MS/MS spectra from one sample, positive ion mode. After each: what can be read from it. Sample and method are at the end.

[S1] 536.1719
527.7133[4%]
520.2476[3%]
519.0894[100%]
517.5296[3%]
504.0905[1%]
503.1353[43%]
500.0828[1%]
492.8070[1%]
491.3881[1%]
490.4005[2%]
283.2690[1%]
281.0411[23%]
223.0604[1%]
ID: Likely siloxane background ion. A better scan would help confirm this. Retention 15.2 min.

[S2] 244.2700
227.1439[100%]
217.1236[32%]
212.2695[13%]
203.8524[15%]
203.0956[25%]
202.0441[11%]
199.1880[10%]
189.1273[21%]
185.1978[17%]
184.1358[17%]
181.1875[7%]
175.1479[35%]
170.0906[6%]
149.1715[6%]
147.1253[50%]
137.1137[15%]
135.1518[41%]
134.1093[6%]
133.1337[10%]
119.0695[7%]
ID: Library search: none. Formula: undetermined. Neutral losses: C3H9N to 185.1978. Retention 14.8 min.

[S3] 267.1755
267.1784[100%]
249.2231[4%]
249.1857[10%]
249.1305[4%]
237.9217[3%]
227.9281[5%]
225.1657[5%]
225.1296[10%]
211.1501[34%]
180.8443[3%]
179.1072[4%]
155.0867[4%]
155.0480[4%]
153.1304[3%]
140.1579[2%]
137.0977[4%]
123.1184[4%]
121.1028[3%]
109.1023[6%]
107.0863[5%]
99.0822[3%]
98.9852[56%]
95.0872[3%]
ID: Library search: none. Formula: undetermined. Neutral losses: C3H6 to 225.1296. Small ions: 137.0977 C9H13O+, 123.1184 C9H15+, 121.1028 C9H13+, 109.1023 C8H13+, 107.0863 C8H11+. Retention 13.8 min.

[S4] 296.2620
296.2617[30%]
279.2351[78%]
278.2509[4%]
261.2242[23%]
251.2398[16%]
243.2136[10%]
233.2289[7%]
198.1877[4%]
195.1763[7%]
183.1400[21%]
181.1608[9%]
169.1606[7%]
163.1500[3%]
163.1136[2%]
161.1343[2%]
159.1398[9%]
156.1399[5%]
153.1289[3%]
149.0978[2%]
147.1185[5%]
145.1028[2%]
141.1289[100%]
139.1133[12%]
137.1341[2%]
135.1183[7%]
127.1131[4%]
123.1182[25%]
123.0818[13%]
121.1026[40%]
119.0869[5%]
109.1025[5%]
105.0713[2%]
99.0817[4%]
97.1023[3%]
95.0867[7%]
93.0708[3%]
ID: Best ion formula, uncertain: C18H34NO2+. Retention 15.6 min.
Peaks: 296.2617 = C18H34NO2+ (precursor); 279.2351 = C18H31O2+ loss of NH3; 261.2242 = C18H29O+ loss of H2O + NH3; 251.2398 = C17H31O+ loss of CH3NO; 243.2136 = C18H27+ loss of 2 H2O + NH3; 233.2289 = C17H29+ loss of CH5NO2; 198.1877 = C12H24NO+ loss of C6H10O; 195.1763 = C13H23O+; 183.1400 = C11H19O2+; 181.1608 = C12H21O+; 169.1606 = C11H21O+; 159.1398 = C9H19O2+; 156.1399 = C9H18NO+; 147.1185 = C11H15+; 141.1289 = C9H17O+; 139.1133 = C9H15O+; 135.1183 = C10H15+; 127.1131 = C8H15O+; 123.1182 = C9H15+; 123.0818 = C8H11O+; 121.1026 = C9H13+; 119.0869 = C9H11+; 109.1025 = C8H13+; 95.0867 = C7H11+

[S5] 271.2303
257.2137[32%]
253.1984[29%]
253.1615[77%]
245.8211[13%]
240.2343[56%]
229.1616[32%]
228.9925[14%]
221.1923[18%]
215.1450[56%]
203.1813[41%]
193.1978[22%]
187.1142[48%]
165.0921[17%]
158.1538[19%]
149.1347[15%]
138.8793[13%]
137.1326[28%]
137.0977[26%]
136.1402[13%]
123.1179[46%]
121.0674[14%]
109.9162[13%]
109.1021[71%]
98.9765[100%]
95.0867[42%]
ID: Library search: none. Formula: undetermined. Retention 14.2 min.

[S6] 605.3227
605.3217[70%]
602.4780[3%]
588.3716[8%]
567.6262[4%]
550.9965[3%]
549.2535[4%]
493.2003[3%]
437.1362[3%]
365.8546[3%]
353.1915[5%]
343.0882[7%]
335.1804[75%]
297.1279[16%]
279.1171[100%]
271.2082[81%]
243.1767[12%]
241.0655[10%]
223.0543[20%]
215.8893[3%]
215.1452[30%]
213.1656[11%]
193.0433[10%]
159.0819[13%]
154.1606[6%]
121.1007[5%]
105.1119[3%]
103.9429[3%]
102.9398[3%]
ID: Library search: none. Formula: undetermined. Small ions: 159.0819 C11H11O+, 154.1606 C10H20N+. Retention 14.1 min.

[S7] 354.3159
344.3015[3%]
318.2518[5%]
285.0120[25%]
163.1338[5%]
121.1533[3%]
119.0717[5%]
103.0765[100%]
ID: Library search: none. Formula: undetermined. Small ions: 119.0717 C5H11O3+, 103.0765 C5H11O2+. Retention 15.6 min.

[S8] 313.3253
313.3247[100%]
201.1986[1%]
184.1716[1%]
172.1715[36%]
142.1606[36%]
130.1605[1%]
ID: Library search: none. Formula: undetermined. Retention 14.3 min.

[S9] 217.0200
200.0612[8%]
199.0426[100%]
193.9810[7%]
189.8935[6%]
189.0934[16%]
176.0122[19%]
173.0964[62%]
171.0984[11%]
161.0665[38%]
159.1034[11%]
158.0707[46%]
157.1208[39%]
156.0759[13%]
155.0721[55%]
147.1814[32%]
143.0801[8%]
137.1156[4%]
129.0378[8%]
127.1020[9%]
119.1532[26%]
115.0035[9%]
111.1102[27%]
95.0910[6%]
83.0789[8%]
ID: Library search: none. Formula: undetermined. Retention 15.3 min.

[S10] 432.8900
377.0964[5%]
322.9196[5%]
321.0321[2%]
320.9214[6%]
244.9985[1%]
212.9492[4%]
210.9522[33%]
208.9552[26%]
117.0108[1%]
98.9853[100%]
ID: Likely inorganic or metal-containing ion. Retention 13.4 min.

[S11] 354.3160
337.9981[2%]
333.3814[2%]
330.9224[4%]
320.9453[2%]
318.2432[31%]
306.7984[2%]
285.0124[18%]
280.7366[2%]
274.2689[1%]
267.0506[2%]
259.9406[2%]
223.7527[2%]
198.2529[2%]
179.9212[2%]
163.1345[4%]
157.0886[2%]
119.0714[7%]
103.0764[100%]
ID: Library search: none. Formula: undetermined. Small ions: 119.0714 C5H11O3+, 103.0764 C5H11O2+. Retention 13.6 min.

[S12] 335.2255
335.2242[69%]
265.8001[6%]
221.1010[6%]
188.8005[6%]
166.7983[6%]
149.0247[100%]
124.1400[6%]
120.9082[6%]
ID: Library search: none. Candidate ion formulas, none certain: C17H35O4S+ 0.28. Retention 14.0 min.

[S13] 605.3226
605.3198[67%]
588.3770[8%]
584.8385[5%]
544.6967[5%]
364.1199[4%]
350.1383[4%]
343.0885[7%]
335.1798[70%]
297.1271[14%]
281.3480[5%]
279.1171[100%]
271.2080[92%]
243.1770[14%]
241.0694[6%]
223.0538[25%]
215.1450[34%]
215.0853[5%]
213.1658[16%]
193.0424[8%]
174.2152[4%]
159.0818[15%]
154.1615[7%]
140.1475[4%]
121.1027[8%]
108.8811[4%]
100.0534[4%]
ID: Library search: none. Formula: undetermined. Small ions: 159.0818 C11H11O+, 121.1027 C9H13+. Retention 15.1 min.

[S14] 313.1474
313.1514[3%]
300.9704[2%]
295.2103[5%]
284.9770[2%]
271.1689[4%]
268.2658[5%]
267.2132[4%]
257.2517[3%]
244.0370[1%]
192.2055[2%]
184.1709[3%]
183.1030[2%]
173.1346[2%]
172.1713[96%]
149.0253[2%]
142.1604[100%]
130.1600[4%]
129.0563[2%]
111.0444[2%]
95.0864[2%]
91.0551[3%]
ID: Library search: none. Formula: undetermined. Retention 15.4 min.

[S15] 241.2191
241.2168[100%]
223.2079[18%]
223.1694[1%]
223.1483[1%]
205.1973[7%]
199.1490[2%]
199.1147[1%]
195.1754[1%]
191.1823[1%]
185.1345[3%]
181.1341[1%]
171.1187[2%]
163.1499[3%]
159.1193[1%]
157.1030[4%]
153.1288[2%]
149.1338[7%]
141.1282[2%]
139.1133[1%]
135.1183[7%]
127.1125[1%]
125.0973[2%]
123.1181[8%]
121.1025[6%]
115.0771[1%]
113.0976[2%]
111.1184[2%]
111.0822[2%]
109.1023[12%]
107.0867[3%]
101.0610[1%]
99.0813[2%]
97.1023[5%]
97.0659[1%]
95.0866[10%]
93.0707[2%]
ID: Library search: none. Formula: undetermined. Small ions: 153.1288 C10H17O+, 139.1133 C9H15O+, 125.0973 C8H13O+, 123.1181 C9H15+, 113.0976 C7H13O+, 111.1184 C8H15+, 109.1023 C8H13+, 97.1023 C7H13+, 97.0659 C6H9O+, 95.0866 C7H11+. Retention 15.1 min.

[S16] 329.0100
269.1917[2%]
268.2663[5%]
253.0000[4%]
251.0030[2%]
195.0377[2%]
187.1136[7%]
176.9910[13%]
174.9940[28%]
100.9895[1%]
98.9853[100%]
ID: Likely inorganic or metal-containing ion. A better scan would help confirm this. Retention 14.2 min.

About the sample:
Organism: Mus musculus
Acquired on: LTQ Orbitrap Velos
Preparation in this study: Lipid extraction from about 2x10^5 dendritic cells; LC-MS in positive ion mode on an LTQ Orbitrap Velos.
Sample: method: lipidomics, positive mode, LTQ Orbitrap Velos; material: dendritic cells; treatment: West Nile virus wild type (WNV-NY); time: 8 h
Title: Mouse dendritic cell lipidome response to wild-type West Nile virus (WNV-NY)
